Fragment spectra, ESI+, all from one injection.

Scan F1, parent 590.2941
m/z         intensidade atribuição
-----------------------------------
60.0817     1670        C3H10N+
71.0738     590
86.0971     4910        C5H12N+
98.9846     310
104.1075    10000       C5H14NO+
125.0001    2749        C2H6O4P+
184.0735    9370        C5H15NO4P+
428.2413    4270        C18H39NO8P+
572.2839    490         C24H47NO12P+ (loss of H2O)
590.2950    2340        precursor
Which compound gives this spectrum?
Ion formula probably C24H49NO13P+. Energy setting: 27.5.
Ranked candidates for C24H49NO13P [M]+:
- CCOC(OCC)=C(OCC)C(=O)OC(OCC)(OCC)C(OCC)(OCC)OP(=O)(O)OCC[N+](C)(C)C: 34%
- something else: 66%

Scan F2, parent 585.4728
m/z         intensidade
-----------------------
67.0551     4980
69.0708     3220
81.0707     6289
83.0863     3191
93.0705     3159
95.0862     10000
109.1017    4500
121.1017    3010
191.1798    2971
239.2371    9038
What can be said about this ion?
By mass alone: 121.1017 C9H13+, 109.1017 C8H13+, 95.0862 C7H11+. Energy setting: 27.5.

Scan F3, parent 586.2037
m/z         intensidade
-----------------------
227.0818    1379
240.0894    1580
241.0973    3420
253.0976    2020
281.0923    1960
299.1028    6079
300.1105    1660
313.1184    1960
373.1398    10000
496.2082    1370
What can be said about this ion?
Candidate ion formulas, none certain: C28H32N3O11+, score 0.54. Top candidate: [M+H]+ of C28H31N3O11. If C28H32N3O11+: peaks explained: 496.2082 C26H30N3O7+, 373.1398 C19H21N2O6+, 313.1184 C17H17N2O4+, 299.1028 C16H15N2O4+, 281.0923 C16H13N2O3+, 253.0976 C15H13N2O2+, 241.0973 C14H13N2O2+, 227.0818 C13H11N2O2+. Energy setting: 27.5.

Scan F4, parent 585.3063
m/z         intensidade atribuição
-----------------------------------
55.0551     3960        C4H7+
67.0551     3779        C5H7+
79.0550     4170        C6H7+
81.0343     3960        C5H5O+
81.0707     3750        C6H9+
91.0549     3101        C7H7+
109.0289    6221        C6H5O2+
301.1437    7251        C18H21O4+
567.2954    5361        C33H43O8+ (loss of H2O)
585.3084    10000       precursor
What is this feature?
Ion formula probably C33H45O9+. Energy setting: 27.5.

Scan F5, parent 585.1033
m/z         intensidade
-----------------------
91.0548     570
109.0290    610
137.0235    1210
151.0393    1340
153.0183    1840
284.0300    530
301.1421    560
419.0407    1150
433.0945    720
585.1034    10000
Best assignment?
By mass alone: 109.0290 C6H5O2+, 91.0548 C7H7+. Commonly read as 91.0548 (benzyl or tropylium), though other structures fit. Energy setting: 27.5.

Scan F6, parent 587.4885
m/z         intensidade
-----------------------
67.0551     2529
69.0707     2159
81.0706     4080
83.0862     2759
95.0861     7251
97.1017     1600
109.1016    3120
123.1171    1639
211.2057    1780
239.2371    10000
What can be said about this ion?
By mass alone: 123.1171 C9H15+, 109.1016 C8H13+, 97.1017 C7H13+, 95.0861 C7H11+. Energy setting: 27.5.

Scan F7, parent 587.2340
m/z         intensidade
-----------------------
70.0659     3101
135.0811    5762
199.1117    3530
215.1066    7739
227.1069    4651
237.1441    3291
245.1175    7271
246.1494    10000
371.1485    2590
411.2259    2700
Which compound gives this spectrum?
By mass alone: 135.0811 C9H11O+. Energy setting: 27.5.

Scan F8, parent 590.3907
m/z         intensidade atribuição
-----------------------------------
67.0551     2849        C5H7+
81.0342     7349        C5H5O+
81.0706     2581        C6H9+
91.0549     3130        C7H7+
193.1223    3391        C12H17O2+
211.1340    3611        C12H19O3+
267.1595    10000       C15H23O4+
285.1696    4080        C15H25O5+
459.2751    4590        C27H39O6+
477.2856    4470        C27H41O7+
Which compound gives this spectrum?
Ion formula probably C30H56NO10+. Energy setting: 27.5.

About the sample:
Species named by the depositors: Rhynchosia volubilis
Acquired on: Q Exactive
Study: Reference metabolome of Rhynchosia volubilis, several tissues, redundant spectra removed
